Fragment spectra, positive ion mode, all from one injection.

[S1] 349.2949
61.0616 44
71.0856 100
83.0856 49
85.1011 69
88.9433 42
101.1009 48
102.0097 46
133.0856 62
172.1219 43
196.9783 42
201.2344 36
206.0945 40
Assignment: Ion formula C19H41O5+; adduct and structure open. A better scan would help confirm this. The spectrum may be mixed. Eluted at 2.3 min. Energy setting: 30.

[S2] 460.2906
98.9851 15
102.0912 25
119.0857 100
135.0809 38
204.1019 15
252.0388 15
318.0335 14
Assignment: By mass alone: 119.0857 C9H11+, 102.0912 C5H12NO+. The spectrum may be mixed. Eluted at 2.3 min. Energy setting: 30.

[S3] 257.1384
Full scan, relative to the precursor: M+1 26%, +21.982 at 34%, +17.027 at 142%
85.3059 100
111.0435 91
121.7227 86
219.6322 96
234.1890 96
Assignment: Ion formula C13H21O5+; adduct and structure open. This ion alone may not settle the call. Some main peaks are unassigned, so the spectrum may be mixed. Eluted at 2.3 min. Energy setting: 30.

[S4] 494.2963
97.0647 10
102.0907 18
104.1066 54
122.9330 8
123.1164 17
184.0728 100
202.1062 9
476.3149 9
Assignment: By mass alone: 123.1164 C9H15+, 104.1066 C5H14NO+, 97.0647 C6H9O+. The spectrum may be mixed. Eluted at 2.3 min. Energy setting: 30.

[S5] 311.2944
56.6717 38
95.0857 72 C7H11+
97.2692 42
109.1014 100 C8H13+
214.7020 51
222.1682 40
Assignment: Ion formula C20H39O2+; adduct and structure open. The spectrum may be mixed. Eluted at 2.3 min. Energy setting: 30.
Ranked candidates for C20H38O2 [M+H]+: 2-[(9Z,12Z)-octadeca-9,12-dienoxy]ethanol, CCCCCC=CCC=CCCCCCCCCOCCO 0.08; ethenyl octadecanoate, C=COC(=O)CCCCCCCCCCCCCCCCC 0.06; 16,16-diethoxyhexadeca-3,5-diene, CCC=CC=CCCCCCCCCCC(OCC)OCC 0.06; something else 0.80

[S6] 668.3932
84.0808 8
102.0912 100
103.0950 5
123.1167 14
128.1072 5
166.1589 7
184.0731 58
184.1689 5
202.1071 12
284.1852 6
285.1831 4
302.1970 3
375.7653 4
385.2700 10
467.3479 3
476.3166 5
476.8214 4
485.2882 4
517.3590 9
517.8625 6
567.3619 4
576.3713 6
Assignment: By mass alone: 166.1589 C11H20N+, 128.1072 C7H14NO+, 123.1167 C9H15+, 102.0912 C5H12NO+, 84.0808 C5H10N+. The spectrum may be mixed. Eluted at 2.3 min. Energy setting: 30.

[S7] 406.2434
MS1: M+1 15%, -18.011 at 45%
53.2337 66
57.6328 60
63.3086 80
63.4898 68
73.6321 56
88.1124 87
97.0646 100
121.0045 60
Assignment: Ion formula probably C19H36NO8+. A better scan would help confirm this. Some main peaks are unassigned, so the spectrum may be mixed. Eluted at 2.4 min. Energy setting: 30.

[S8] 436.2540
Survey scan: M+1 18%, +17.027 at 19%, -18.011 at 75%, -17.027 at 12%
97.0649 100 C6H9O+
99.0436 92 C5H7O2+
113.0595 72 C6H9O2+
135.3128 57
183.2388 61
Assignment: Ion formula probably C20H38NO9+. This ion alone may not settle the call. Eluted at 2.4 min. Energy setting: 30.

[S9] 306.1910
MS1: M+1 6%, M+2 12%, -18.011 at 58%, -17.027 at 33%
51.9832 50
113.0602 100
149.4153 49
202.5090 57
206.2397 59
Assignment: Ion formula C14H28NO6+; adduct and structure open. A better scan would help confirm this. Some main peaks are unassigned, so the spectrum may be mixed. Eluted at 2.4 min. Energy setting: 30.

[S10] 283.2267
68.1949 94
109.1002 100 C8H13+
Assignment: Ion formula C17H31O3+; adduct and structure open. A better scan would help confirm this. The spectrum may be mixed. Eluted at 2.4 min. Energy setting: 30.

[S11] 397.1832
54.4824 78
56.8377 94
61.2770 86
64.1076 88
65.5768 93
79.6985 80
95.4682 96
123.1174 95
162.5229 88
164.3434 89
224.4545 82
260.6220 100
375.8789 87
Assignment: Ion formula probably C18H30NaO8+. This ion alone may not settle the call. Some main peaks are unassigned, so the spectrum may be mixed. The spectrum may be mixed. Eluted at 2.4 min. Energy setting: 30.

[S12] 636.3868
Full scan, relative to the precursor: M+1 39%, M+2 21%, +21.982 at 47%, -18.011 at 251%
83.9852 4
104.1066 4 C5H14NO+
184.0732 100 C5H15NO4P+
184.0933 7
253.1091 4
340.0505 4
584.1799 4
Assignment: Ion formula probably C31H59NO10P+. This ion alone may not settle the call. Eluted at 2.4 min. Energy setting: 30.

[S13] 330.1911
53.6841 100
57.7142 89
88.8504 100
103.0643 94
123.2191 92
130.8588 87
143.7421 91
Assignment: Ion formula probably C16H28NO6+. A better scan would help confirm this. Some main peaks are unassigned, so the spectrum may be mixed. The spectrum may be mixed. Eluted at 2.4 min. Energy setting: 30.

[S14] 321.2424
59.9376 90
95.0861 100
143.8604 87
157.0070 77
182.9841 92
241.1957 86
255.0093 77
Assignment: Ion formula C20H33O3+; adduct and structure open. A better scan would help confirm this. Some main peaks are unassigned, so the spectrum may be mixed. The spectrum may be mixed. Eluted at 2.4 min. Energy setting: 30.

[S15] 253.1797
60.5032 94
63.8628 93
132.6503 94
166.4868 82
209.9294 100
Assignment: Ion formula C15H25O3+; adduct and structure open. A better scan would help confirm this. Some main peaks are unassigned, so the spectrum may be mixed. The spectrum may be mixed. Eluted at 2.4 min. Energy setting: 30.

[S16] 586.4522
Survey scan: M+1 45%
85.1013 26 C6H13+
89.0596 100 C4H9O2+
113.0367 24
133.0863 36 C6H13O3+
142.8706 24
153.9421 30
196.8092 27
252.8685 26
313.7082 24
Assignment: Likely formula C29H60O10 ([M+NH4]+, ion C29H64NO10+). Eluted at 2.4 min. Energy setting: 30.
Ranked candidates for C29H60O10 [M+NH4]+: CCCCCCCCCCCOCCOCCOCCOCCOCCOCCOCCOCCOCCO 0.40; something else 0.60

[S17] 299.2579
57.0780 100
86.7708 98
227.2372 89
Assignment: Ion formula C18H35O3+; adduct and structure open. A better scan would help confirm this. Some main peaks are unassigned, so the spectrum may be mixed. The spectrum may be mixed. Eluted at 2.4 min. Energy setting: 30.

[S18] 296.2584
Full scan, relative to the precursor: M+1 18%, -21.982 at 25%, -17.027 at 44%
50.7167 9
54.1106 10
61.6556 11
62.0599 100 C2H8NO+
62.9290 10
115.8402 11
266.4744 11
Assignment: Ion formula C18H34NO2+; adduct and structure open. Class: Organonitrogen compounds. Eluted at 2.4 min. Energy setting: 30.

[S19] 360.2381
60.9433 66
84.0806 59 C5H10N+
88.1119 99 C5H14N+
99.0440 66 C5H7O2+
123.0810 100 C8H11O+
328.2761 58
Assignment: Ion formula probably C18H34NO6+. The spectrum may be mixed. Eluted at 2.4 min. Energy setting: 30.

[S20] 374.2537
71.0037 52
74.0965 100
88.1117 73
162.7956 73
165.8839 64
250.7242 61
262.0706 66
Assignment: Ion formula probably C19H36NO6+. A better scan would help confirm this. Some main peaks are unassigned, so the spectrum may be mixed. The spectrum may be mixed. Eluted at 2.4 min. Energy setting: 30.

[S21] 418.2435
59.0603 57
63.9102 44
74.0963 49 C4H12N+
88.1122 100 C5H14N+
95.0492 53 C6H7O+
97.0645 59 C6H9O+
99.0439 59 C5H7O2+
111.0807 51 C7H11O+
113.0613 49
Assignment: Ion formula probably C20H36NO8+. A better scan would help confirm this. The spectrum may be mixed. Eluted at 2.4 min. Energy setting: 30.

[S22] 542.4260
71.0854 14 C5H11+
85.1011 17 C6H13+
86.0963 17
89.0598 33 C4H9O2+
104.1068 90
133.0863 13 C6H13O3+
135.0805 10 C9H11O+
146.9822 22
184.0733 19 C9H12O4+•
299.9753 9
337.2727 14
483.2495 100
484.2519 10
Assignment: Ion formula C27H60NO9+; adduct and structure open. Class: Organooxygen compounds. A better scan would help confirm this. The spectrum may be mixed. Eluted at 2.4 min. Energy setting: 30.

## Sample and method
MS platform: Thermo Orbitrap ID-X Tribrid
Run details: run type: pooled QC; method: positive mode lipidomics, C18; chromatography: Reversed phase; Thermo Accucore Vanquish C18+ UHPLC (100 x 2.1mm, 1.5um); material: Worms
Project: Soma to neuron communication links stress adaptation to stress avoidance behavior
